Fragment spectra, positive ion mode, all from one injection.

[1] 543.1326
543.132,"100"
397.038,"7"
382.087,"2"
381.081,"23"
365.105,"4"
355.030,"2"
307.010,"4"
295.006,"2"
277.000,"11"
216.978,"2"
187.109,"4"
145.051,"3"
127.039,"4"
Mass differences fit C6H10O5 to 381.081. Ion C21H28NaO15+, likely [M+Na]+ of C21H28O15; structure open. A better scan would help confirm this. Eluted at 18 s.

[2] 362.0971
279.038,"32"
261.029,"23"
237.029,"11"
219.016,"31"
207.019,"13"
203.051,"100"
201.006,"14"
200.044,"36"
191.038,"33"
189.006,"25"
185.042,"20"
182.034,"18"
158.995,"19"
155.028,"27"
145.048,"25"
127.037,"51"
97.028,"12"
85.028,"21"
Mass differences fit C6H10O5 to 200.044, C6H12O6 to 182.034. Fragments with one fitting formula: 85.028 C4H5O2+. Eluted at 19 s.

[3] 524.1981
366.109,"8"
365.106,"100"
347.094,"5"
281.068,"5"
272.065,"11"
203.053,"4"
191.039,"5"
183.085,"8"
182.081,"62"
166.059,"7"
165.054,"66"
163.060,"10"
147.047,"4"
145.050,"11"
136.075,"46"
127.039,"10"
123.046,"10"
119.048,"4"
Tentative composition C21H34NO14+. Another ion of the same compound would help confirm this. Eluted at 22 s.

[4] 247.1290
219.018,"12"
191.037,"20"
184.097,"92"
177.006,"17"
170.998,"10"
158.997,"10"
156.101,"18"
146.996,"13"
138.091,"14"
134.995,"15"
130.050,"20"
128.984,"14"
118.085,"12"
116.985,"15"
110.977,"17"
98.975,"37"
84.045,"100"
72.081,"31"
Fragments: 184.097 C9H14NO3+, 84.045 C4H6NO+, 72.081 C4H10N+. [M+H]+ of C10H18N2O5; a weak lead is gamma-glutamylvaline, CC(C)C(NC(=O)CCC(N)C(=O)O)C(=O)O or something close to it. Class: Carboxylic acids and derivatives. Eluted at 30 s.
Possible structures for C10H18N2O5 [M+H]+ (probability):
  gamma-glutamylvaline, CC(C)C(NC(=O)CCC(N)C(=O)O)C(=O)O 40%
  2-amino-5-[[(1S)-1-carboxybutyl]amino]-5-oxopentanoic acid, CCCC(NC(=O)CCC(N)C(=O)O)C(=O)O 21%
  not listed 39%

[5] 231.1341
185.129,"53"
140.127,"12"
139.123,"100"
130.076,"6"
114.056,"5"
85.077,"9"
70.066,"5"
Mass differences fit CH2O2 to 185.129. Fragments: 185.129 C9H17N2O2+, 139.123 C8H15N2+, 85.077 C4H9N2+. [M+H]+ of C10H18N2O4; best candidate, uncertain: CC(C)C(NN1CCCC1C(=O)O)C(=O)O. Class: Carboxylic acids and derivatives. Eluted at 39 s.
Possible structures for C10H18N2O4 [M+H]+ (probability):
  CC(C)C(NN1CCCC1C(=O)O)C(=O)O 70%
  2-(1-carboxybutyldiazenyl)pentanoic acid, CCCC(N=NC(CCC)C(=O)O)C(=O)O 6%
  not listed 24%

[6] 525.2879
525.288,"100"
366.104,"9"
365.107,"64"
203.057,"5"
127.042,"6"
The ion is C22H46NaO12+. Another ion of the same compound would help confirm this. Eluted at 225 s.

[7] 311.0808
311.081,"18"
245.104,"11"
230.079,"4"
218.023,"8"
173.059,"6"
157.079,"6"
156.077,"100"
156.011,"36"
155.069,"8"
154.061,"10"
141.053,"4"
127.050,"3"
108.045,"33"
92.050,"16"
Fragments: 156.077 C6H10N3O2+, 156.011 C6H6NO2S+, 108.045 C6H6NO+. Likely Sulfadimethoxine, COc1cc(NS(=O)(=O)c2ccc(N)cc2)nc(OC)n1 (C12H14N4O4S, [M+H]+). Class: Benzene and substituted derivatives. Eluted at 262 s.
Possible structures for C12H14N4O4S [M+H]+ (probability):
  Sulfadimethoxine, COc1cc(NS(=O)(=O)c2ccc(N)cc2)nc(OC)n1 79%
  sulphamoprine, COc1cc(OC)nc(NS(=O)(=O)c2ccc(N)cc2)n1 9%
  Sulfadoxine, COc1ncnc(NS(=O)(=O)c2ccc(N)cc2)c1OC 5%
  not listed 7%

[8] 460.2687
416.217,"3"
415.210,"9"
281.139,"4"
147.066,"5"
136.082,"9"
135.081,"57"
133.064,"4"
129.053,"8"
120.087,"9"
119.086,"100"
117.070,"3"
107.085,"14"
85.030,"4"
Fragments with one fitting formula: 147.066 C6H11O4+, 119.086 C9H11+. Eluted at 378 s.

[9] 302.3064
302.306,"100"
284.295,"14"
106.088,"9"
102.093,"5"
Mass differences fit H2O to 284.295. The ion is C18H40NO2+. A better scan would help confirm this. Eluted at 388 s.

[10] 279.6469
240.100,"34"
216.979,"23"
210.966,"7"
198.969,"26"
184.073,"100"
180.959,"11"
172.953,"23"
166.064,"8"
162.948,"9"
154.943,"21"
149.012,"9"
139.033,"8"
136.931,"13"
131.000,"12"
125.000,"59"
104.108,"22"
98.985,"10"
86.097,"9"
Likely inorganic or metal-containing ion. A better scan would help confirm this. Eluted at 403 s.

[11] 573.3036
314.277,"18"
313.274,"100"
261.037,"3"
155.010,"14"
Fragment formulas: 313.274 C19H37O3+, 155.010 C3H8O5P+. Likely the lipid LPI 16:0 (C25H49O12P, [M+H]+). Eluted at 409 s.

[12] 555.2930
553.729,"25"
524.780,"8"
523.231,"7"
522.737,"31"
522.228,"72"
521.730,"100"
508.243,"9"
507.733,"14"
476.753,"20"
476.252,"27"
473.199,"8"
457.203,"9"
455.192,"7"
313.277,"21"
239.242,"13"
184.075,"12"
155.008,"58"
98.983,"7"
Tentative composition C25H48O11P+. A better scan would help confirm this. Some main peaks are unassigned, so the spectrum may be mixed. Eluted at 410 s.

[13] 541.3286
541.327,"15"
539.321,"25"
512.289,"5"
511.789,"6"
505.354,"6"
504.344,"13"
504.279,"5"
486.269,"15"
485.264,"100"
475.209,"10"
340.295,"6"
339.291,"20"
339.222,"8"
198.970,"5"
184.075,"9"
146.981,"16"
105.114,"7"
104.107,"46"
Fragments with one fitting formula: 105.114 C3H13N4+, 104.107 C5H14NO+. Eluted at 433 s.

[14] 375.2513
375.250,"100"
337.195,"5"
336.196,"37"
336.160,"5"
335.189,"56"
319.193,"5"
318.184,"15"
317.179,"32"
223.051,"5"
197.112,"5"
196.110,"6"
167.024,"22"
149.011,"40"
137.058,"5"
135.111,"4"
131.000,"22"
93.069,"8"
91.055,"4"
The ion is C21H36NaO4+. Another ion of the same compound would help confirm this. Some main peaks are unassigned, so the spectrum may be mixed. Eluted at 466 s.

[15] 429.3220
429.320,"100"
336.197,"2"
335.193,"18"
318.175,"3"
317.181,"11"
The ion is C24H45O6+. A better scan would help confirm this. Eluted at 468 s.

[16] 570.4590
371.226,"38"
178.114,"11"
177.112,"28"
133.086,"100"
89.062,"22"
Fragments: 177.112 C8H17O4+, 133.086 C6H13O3+. Tentative composition C29H64NO9+. Eluted at 488 s.

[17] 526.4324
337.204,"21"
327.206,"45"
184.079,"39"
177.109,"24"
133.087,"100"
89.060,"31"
Ion C27H60NO8+, likely [M+NH4]+ of C27H56O8; structure open. Class: Organooxygen compounds. A better scan would help confirm this. Eluted at 489 s.
Possible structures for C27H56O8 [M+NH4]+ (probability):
  CCCCCCCCCCCCCOCCOCCOCCOCCOCCOCCOCCO 15%
  CCCCCCCCCCCC(C)OCCOCCOCCOCCOCCOCCOCCO (in silico) 8%
  not listed 77%

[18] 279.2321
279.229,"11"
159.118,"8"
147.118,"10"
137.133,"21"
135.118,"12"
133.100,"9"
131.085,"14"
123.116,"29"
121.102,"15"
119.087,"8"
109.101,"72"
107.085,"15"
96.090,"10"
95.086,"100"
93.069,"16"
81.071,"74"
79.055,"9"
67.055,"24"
Likely the lipid FA 18:3 (C18H30O2, [M+H]+). Eluted at 492 s.

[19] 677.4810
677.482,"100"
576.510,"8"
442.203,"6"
Tentative composition C34H70NaO11+. Another ion of the same compound would help confirm this. Eluted at 507 s.

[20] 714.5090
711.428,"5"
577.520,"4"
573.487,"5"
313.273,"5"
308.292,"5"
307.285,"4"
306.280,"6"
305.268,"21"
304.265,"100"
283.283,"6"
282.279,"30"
Ion C39H73NO8P+, likely [M+H]+ of C39H72NO8P; structure open. Class: Glycerophospholipids. A better scan would help confirm this. Eluted at 524 s.

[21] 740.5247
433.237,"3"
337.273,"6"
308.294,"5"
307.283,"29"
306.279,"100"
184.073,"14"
Fragment formulas: 337.273 C21H37O3+, 306.279 C20H36NO+, 184.073 C5H15NO4P+. [M+H]+ of C41H74NO8P; a weak lead is LNAPE 18:2/N-18:2, CCCCCC=CCC=CCCCCCCCC(=O)NCCOP(=O)(O)OCC(O)COC(=O)CCCCCCCC=CCC=CCCCCC or something close to it. Class: Glycerophospholipids. Eluted at 529 s.
Possible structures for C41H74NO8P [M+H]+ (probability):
  LNAPE 18:2/N-18:2, CCCCCC=CCC=CCCCCCCCC(=O)NCCOP(=O)(O)OCC(O)COC(=O)CCCCCCCC=CCC=CCCCCC 64%
  not listed 36%

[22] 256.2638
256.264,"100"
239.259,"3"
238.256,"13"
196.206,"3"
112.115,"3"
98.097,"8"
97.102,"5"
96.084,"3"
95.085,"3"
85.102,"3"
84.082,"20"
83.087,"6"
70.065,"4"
Ion C16H34NO+, likely [M+H]+ of C16H33NO; structure open. A better scan would help confirm this. Eluted at 552 s.

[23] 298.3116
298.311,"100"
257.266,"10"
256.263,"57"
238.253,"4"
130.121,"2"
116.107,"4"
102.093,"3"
Peaks explained: 256.263 C16H34NO+, 116.107 C6H14NO+. Ion C19H40NO+, likely [M+H]+ of C19H39NO; structure open. Eluted at 556 s.

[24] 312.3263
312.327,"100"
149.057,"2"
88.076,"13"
The ion is C20H42NO+. Eluted at 564 s.

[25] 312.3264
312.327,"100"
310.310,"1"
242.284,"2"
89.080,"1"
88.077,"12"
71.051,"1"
The ion is C20H42NO+. A better scan would help confirm this. Eluted at 565 s.

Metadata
Source given for the study: food metagenome
Acquired on: maXis
Preparation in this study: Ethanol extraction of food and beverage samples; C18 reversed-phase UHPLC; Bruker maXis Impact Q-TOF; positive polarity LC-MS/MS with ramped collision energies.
Extract: ethanol
Method: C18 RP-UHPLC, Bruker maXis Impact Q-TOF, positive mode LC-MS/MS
Material: food and beverage
Study: Global Foodomics dataset 3500
Tags: food
